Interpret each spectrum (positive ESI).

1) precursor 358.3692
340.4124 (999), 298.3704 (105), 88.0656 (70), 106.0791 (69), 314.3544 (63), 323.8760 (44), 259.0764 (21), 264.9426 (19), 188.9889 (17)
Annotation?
Tentative composition C22H48NO2+. Some main peaks are unassigned, so the spectrum may be mixed. tR 1700 s.

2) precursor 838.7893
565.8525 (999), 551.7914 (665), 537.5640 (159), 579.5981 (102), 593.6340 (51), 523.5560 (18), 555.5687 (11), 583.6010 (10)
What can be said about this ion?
Tentative composition C52H104NO6+. tR 1705 s.

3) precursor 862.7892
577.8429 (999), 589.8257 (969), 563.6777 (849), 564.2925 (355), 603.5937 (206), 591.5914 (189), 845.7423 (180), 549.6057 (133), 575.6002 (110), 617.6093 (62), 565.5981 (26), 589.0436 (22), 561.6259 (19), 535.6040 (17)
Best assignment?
Tentative composition C54H104NO6+. This scan alone may not settle the call. Some main peaks are unassigned, so the spectrum may be mixed. tR 1680 s.

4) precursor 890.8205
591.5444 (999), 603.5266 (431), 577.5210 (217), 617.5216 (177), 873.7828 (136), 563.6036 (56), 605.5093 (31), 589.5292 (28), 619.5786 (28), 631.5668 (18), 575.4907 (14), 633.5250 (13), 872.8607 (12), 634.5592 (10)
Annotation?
Tentative composition C56H108NO6+. tR 1704 s.

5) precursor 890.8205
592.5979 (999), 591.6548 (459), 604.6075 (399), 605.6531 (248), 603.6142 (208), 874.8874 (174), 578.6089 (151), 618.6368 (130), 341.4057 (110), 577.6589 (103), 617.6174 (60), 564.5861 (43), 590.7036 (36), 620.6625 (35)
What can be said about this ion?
Tentative composition C56H108NO6+. tR 1703 s.

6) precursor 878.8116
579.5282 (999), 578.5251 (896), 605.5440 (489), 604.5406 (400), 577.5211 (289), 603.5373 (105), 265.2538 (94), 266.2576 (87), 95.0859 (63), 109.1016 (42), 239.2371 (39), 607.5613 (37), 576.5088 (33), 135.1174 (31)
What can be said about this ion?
Tentative composition C55H106NO6+. The selected precursor is its M+2 isotope peak. tR 1693 s.

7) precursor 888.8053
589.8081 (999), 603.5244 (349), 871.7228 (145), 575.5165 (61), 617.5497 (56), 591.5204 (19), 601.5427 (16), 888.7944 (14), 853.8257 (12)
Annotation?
Composition C56H106NO6+; not identified further. This scan alone may not settle the call. tR 1681 s.

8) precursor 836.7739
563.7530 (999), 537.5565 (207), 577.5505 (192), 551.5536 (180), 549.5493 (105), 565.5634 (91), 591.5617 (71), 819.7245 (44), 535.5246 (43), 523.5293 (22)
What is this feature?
Tentative composition C52H102NO6+. This scan alone may not settle the call. tR 1685 s.

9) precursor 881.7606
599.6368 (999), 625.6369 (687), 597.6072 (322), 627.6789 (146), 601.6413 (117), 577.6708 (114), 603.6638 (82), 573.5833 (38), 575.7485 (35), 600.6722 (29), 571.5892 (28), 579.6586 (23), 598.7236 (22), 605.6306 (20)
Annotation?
Composition C55H102NaO6+; not identified further. This scan alone may not settle the call. tR 1701 s.

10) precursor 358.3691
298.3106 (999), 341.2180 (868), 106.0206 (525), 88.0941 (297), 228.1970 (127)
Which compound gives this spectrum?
Composition C22H48NO2+; not identified further. tR 1690 s.

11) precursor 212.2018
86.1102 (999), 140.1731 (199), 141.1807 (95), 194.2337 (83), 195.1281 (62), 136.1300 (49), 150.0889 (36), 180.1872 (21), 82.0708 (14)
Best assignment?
Tentative composition C13H26NO+. This scan alone may not settle the call. tR 1705 s.

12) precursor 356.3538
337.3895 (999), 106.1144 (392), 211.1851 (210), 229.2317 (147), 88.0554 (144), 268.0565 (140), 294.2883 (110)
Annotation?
Composition C22H46NO2+; not identified further. Some main peaks are unassigned, so the spectrum may be mixed. tR 1707 s.

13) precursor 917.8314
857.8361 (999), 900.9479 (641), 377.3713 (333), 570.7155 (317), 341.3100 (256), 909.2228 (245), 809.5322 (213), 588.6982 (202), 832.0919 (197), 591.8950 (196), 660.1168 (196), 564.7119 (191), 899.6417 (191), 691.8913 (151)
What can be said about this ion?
Tentative composition C57H109N2O6+. This ion alone may not settle the call. tR 1693 s.

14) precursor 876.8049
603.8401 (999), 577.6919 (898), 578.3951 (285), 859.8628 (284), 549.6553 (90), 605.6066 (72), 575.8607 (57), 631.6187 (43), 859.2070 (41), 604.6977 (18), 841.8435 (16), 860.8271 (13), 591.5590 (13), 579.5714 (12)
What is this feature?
Tentative composition C55H106NO6+. This scan alone may not settle the call. Some main peaks are unassigned, so the spectrum may be mixed. tR 1691 s.

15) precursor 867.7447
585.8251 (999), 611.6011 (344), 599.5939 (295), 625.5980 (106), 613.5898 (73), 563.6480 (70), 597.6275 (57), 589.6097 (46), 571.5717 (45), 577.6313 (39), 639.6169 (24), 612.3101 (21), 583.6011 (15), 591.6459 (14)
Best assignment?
Composition C54H100NaO6+; not identified further. This scan alone may not settle the call. tR 1682 s.

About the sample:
Organism or sample type: Homo sapiens
Acquired on: LTQ Orbitrap Velos
Strain: HEK293T
Treatment: viral protein NSP12 plasmid
Time: 48 h
Material: cells
Project: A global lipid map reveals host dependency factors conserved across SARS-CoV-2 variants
